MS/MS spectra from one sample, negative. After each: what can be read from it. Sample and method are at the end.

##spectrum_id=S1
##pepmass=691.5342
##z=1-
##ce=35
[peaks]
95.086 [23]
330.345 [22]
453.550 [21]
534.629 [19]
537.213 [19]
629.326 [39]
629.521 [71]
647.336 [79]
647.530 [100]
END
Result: Likely inorganic or metal-containing ion. Estimated probability 0.80. Observed at 1.5 min.

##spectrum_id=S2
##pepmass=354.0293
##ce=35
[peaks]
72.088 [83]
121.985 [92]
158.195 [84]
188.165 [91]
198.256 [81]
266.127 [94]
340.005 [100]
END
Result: Tentative composition C16H14Cl2NO4-. This scan alone may not settle the call. Much of the strong signal is not assigned to this ion. Observed at 1.5 min.

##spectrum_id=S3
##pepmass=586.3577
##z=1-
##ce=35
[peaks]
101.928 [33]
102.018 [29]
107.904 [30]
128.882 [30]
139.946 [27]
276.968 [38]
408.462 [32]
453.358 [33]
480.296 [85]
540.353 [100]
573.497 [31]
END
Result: Tentative composition C30H52NO10-. Much of the strong signal is not assigned to this ion. Observed at 1.5 min.

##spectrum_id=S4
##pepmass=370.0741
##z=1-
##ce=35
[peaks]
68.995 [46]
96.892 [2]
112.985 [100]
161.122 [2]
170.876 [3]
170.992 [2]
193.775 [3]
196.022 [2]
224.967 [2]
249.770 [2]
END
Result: Likely inorganic or metal-containing ion. Estimated probability 0.65. Observed at 1.6 min.

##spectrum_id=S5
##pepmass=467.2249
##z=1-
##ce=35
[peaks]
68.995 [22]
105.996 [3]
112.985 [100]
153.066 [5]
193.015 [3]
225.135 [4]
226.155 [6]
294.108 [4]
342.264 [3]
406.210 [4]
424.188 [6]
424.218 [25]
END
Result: Likely formula C20H34O5 ([M+CF3COO]-, ion C22H34F3O7-). Another ion of the same compound would help confirm this. Estimated probability 0.89. Observed at 1.7 min.
Peaks:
68.995 = CF3-
112.985 = C2F3O2-

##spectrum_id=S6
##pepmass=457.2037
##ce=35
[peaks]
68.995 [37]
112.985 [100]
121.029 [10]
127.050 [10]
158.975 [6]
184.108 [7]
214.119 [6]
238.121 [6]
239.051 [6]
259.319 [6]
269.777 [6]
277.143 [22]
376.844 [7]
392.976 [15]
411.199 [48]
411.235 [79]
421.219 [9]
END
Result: Losses from the precursor: CH2O2 to 411.199. No formula scored well. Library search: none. The spectrum may be mixed. Observed at 1.7 min.

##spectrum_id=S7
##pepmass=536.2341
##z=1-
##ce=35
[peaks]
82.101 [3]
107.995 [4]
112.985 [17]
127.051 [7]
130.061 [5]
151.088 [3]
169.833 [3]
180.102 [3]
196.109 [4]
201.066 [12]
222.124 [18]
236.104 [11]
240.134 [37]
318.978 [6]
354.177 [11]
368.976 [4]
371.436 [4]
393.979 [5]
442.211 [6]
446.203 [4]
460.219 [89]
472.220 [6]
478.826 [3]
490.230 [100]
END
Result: The ion is C24H34N5O9-. Estimated probability 1.00. Observed at 1.7 min.
Peaks:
127.051 = C5H7N2O2-
130.061 = C4H8N3O2-
201.066 = C11H9N2O2-
222.124 = C11H16N3O2-
236.104 = C11H14N3O3-
240.134 = C11H18N3O3-
354.177 = C15H24N5O5-
460.219 = C22H30N5O6-

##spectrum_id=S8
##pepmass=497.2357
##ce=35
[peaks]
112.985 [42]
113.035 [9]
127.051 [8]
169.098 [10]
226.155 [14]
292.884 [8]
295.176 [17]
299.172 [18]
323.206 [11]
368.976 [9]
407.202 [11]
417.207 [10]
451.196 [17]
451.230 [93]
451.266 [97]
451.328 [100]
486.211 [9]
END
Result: Losses from the precursor: CH2O2 to 451.230. No formula scored well. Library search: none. The spectrum may be mixed. Observed at 1.7 min.

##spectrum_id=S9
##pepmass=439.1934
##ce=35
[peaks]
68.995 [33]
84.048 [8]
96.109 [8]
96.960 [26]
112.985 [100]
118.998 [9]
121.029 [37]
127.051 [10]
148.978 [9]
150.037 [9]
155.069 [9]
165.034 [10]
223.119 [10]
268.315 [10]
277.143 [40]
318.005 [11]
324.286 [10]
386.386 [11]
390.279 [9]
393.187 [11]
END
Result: No formula scored well. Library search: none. The spectrum may be mixed. Observed at 1.7 min.

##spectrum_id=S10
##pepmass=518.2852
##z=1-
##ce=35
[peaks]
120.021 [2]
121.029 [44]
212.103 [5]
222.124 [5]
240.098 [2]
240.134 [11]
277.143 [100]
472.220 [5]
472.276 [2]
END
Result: Formula candidates: C27H40N3O7- 0.67. The first would be C27H41N3O7 as [M-H]-. Assuming C27H40N3O7-: fragments: 277.143 C16H21O4-, 240.134 C11H18N3O3-, 222.124 C11H16N3O2-, 212.103 C9H14N3O3-, 121.029 C7H5O2-. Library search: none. Observed at 1.7 min.

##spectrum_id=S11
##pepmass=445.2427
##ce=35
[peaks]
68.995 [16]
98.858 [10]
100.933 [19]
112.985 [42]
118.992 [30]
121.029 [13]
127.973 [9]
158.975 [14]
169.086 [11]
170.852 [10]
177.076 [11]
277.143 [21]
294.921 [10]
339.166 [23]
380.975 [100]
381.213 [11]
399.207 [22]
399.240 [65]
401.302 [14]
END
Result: Tentative composition C22H37O9-. Much of the strong signal is not assigned to this ion. Observed at 1.7 min.

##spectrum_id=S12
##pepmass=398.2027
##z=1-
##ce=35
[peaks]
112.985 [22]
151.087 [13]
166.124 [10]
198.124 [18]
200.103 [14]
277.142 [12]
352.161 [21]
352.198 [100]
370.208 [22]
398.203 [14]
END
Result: Losses from the precursor: CO to 370.208, CH2O2 to 352.198, C2H6O to 352.161. No formula scored well. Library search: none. Observed at 1.7 min.

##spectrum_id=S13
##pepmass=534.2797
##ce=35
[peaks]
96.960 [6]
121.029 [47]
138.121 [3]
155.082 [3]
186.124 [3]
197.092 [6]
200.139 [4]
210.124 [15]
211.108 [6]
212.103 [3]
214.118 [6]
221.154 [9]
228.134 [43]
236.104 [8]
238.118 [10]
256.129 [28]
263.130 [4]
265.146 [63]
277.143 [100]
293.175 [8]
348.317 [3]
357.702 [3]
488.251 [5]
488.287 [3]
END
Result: Formula candidates: C27H40N3O8- 0.33. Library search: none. Observed at 1.7 min.

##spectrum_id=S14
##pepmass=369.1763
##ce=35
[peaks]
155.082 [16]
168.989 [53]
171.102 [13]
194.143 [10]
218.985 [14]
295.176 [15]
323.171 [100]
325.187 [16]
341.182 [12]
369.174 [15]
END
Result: Losses from the precursor: CH2O2 to 323.171. Formula candidates: C16H25N4O6- 0.83. Assuming C16H25N4O6-: fragment formulas: 341.182 C15H25N4O5-, 325.187 C15H25N4O4-, 323.171 C15H23N4O4-, 295.176 C14H23N4O3-, 171.102 C9H15O3-, 155.082 C7H11N2O2-. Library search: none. The spectrum may be mixed. Observed at 1.7 min.

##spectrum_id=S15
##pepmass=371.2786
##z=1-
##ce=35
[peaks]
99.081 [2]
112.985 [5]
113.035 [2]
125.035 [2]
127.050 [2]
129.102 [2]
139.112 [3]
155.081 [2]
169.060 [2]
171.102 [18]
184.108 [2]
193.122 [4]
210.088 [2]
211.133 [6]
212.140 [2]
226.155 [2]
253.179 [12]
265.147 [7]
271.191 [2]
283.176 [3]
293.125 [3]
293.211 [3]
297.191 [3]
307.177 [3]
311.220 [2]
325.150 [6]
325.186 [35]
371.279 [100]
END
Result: Likely formula C21H40O5 ([M-H]-, ion C21H39O5-). Observed at 1.7 min.

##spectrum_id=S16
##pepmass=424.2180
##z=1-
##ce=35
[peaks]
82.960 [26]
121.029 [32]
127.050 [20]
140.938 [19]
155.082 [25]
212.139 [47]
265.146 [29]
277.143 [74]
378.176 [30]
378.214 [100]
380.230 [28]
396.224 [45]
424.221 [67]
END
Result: Losses from the precursor: C2H6O to 378.176. No formula scored well. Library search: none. Observed at 1.8 min.

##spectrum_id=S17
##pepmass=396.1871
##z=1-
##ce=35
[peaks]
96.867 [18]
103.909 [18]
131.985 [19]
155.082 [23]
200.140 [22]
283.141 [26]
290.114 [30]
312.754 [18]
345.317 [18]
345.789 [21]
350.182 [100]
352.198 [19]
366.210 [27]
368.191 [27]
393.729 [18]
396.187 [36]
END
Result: Losses from the precursor: CO to 368.191, CH2O2 to 350.182. No formula scored well. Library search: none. Observed at 1.8 min.

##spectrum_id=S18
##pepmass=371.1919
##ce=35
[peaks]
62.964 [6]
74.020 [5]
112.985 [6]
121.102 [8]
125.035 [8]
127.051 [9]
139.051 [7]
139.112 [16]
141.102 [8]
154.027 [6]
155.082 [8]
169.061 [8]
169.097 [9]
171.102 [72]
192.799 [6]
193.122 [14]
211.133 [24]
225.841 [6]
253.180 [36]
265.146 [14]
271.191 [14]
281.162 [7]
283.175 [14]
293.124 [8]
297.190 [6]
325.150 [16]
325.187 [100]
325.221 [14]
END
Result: Tentative composition C16H27N4O6-. Estimated probability 0.55. The spectrum may be mixed. Observed at 1.8 min.
Peaks:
121.102 = C9H13-
125.035 = C5H5N2O2-
127.051 = C5H7N2O2-
139.051 = C6H7N2O2-
139.112 = C9H15O-
141.102 = C7H13N2O-
155.082 = C7H11N2O2-
169.061 = C7H9N2O3-
169.097 = C8H13N2O2-
171.102 = C9H15O3-
193.122 = C12H17O2-
211.133 = C12H19O3-
293.124 = C13H17N4O4-
325.150 = C14H21N4O5-
325.187 = C15H25N4O4-

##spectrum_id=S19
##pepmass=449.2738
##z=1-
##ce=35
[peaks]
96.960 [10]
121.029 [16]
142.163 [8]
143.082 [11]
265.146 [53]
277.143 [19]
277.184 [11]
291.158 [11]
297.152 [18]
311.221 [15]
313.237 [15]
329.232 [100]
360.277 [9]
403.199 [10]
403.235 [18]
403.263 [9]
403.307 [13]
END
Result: The ion is C22H41O9-. The spectrum may be mixed. Observed at 1.8 min.

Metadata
Organism: Homo sapiens
Acquired on: Obitrap ID-X Tribrid
Material: tibial bone
Method: HILIC, negative ESI, metabolomics
Decomposition stage: Fresh
Clinical group: deceased body donor
Time: 2-10 days (fresh, pre-placement)
Data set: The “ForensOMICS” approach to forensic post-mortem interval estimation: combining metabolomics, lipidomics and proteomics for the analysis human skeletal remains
